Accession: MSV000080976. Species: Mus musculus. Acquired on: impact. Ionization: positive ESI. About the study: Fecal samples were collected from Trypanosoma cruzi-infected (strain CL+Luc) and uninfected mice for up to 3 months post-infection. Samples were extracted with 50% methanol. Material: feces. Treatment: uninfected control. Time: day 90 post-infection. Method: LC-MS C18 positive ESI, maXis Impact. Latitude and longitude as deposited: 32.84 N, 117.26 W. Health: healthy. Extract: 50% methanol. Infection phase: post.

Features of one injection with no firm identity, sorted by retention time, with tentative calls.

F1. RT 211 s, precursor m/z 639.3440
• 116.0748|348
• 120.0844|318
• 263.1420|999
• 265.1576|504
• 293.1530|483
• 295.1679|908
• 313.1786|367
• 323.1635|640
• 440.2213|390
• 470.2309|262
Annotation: Formula candidates: C31H51N4O8S+, score 0.12.

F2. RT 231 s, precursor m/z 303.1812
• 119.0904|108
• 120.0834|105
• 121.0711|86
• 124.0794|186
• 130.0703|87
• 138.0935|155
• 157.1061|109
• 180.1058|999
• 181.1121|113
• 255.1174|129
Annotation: No confident match or formula.

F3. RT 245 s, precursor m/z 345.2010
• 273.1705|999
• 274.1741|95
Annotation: Formula candidates: C20H29N2OS+, score 0.27.

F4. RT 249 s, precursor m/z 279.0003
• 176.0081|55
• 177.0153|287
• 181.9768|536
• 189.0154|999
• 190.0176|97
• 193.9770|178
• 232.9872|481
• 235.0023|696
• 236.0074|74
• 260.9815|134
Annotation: Likely metal adduct ion.

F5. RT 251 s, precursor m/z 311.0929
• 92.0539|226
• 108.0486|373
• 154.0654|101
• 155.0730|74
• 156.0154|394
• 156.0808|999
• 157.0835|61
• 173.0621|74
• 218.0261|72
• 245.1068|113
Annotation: Unknown.

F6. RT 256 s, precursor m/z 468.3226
• 86.1018|72
• 110.0752|452
• 156.0806|999 [C11H10N+]
• 157.0845|96
• 180.1068|66
• 244.1674|43 [C11H22N3O3+]
• 342.1589|77
• 344.1723|44
• 422.3031|97
• 466.2920|95
Annotation: [M+H]+ of C28H41N3O3; a weak lead is CCC=CCC=CCC=CCC=CCC=CCCCCCC(=O)NC(Cc1ncc[nH]1)C(=O)O or something close to it. This scan alone may not settle the call.
Possible structures for C28H41N3O3 [M+H]+ (probability): CCC=CCC=CCC=CCC=CCC=CCCCCCC(=O)NC(Cc1ncc[nH]1)C(=O)O (21%); something else (79%)

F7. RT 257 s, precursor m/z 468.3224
• 109.1044|50
• 110.0757|703
• 111.0768|47
• 156.0806|999 [C11H10N+]
• 157.0836|79
• 180.1060|63
• 422.3048|197
• 423.3031|75 [C27H39N2O2+]
• 424.3140|40
• 466.2950|62
Annotation: [M+H]+ of C28H41N3O3; a weak lead is CCC=CCC=CCC=CCC=CCC=CCCCCCC(=O)NC(Cc1ncc[nH]1)C(=O)O or something close to it. This scan alone may not settle the call.
Possible structures for C28H41N3O3 [M+H]+ (probability): CCC=CCC=CCC=CCC=CCC=CCCCCCC(=O)NC(Cc1ncc[nH]1)C(=O)O (21%); something else (79%)

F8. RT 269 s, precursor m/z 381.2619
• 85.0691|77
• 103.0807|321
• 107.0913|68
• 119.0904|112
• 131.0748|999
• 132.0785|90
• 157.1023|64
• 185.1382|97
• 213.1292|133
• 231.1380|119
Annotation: No confident match or formula.

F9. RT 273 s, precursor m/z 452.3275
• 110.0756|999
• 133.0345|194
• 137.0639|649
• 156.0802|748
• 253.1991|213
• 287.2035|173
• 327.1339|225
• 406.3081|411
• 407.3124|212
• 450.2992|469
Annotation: Not annotated.

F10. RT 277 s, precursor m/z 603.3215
• 180.1053|292
• 200.0957|243
• 227.1056|209 [C10H15N2O4+]
• 228.0907|123
• 263.1425|289
• 303.1725|187 [C17H23N2O3+]
• 313.1789|999
• 314.1813|211
• 341.1730|338 [C16H25N2O6+]
• 486.2668|114
Annotation: Ion formula probably C34H43N4O6+. This scan alone may not settle the call.

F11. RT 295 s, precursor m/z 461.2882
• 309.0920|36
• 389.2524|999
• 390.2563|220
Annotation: Formula candidates: C22H41N2O8+, score 0.09.

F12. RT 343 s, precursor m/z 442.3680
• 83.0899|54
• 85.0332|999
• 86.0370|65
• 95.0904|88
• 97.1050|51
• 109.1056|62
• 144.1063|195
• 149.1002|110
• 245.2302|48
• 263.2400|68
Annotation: Ion formula probably C29H48NO2+. Another ion of the same compound would help confirm this.

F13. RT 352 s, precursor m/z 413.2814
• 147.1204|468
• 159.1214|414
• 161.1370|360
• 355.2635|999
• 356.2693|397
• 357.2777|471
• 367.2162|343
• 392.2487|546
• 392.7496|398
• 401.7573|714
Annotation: Ion formula probably C25H37N2O3+.

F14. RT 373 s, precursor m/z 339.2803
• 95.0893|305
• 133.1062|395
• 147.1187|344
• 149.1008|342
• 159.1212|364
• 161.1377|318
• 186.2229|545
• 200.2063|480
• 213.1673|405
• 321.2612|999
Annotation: Unassigned.

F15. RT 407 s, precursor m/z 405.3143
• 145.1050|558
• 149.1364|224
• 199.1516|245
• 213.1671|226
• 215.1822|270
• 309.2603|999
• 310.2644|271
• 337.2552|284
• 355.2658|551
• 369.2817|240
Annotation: Ion formula probably C27H42NaO+. Another ion of the same compound would help confirm this. Much of the strong signal is not assigned to this ion.

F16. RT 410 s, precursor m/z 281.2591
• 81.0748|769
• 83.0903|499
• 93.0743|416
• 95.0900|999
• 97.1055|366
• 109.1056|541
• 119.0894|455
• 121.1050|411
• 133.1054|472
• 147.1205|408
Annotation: No confident match or formula.

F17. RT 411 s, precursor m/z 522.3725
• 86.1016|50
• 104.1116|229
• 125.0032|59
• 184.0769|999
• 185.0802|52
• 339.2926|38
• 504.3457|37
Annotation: Formula candidates: C29H52N3O3S+, score 0.14.

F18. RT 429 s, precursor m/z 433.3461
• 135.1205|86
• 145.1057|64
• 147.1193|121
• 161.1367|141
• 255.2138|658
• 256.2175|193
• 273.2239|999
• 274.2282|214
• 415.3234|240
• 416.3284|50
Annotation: Formula candidates: C26H45N2O3+, score 0.09.

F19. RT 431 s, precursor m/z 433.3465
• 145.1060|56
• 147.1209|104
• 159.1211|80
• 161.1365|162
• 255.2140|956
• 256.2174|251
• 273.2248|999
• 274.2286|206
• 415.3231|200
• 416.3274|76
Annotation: Formula candidates: C26H45N2O3+, score 0.10.

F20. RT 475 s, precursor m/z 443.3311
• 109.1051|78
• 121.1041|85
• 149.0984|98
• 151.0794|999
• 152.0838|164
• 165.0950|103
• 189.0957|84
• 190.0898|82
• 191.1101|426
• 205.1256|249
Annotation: Formula candidates: C24H47N2O3S+, score 0.21.

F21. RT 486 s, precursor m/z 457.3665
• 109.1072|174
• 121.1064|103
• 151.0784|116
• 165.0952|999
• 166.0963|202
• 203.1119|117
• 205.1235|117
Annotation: Ion formula probably C30H49O3+. This scan alone may not settle the call.

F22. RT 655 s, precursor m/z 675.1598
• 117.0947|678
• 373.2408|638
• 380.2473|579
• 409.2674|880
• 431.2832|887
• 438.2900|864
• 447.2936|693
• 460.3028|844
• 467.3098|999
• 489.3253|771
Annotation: No annotation.

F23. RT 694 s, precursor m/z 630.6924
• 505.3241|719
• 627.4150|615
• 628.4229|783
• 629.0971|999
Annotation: Likely inorganic or metal-containing ion. This scan alone may not settle the call.

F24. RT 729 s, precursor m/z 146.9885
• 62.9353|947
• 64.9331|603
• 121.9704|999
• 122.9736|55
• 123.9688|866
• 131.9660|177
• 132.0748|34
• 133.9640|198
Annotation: Likely inorganic or metal-containing ion.

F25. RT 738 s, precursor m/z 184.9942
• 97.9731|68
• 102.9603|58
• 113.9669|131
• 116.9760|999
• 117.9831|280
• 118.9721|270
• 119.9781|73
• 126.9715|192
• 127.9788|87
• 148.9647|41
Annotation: Likely inorganic or metal-containing ion.

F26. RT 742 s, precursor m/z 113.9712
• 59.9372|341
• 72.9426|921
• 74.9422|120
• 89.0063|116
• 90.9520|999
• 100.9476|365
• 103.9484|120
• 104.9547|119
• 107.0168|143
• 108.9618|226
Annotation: Likely inorganic or metal-containing ion.
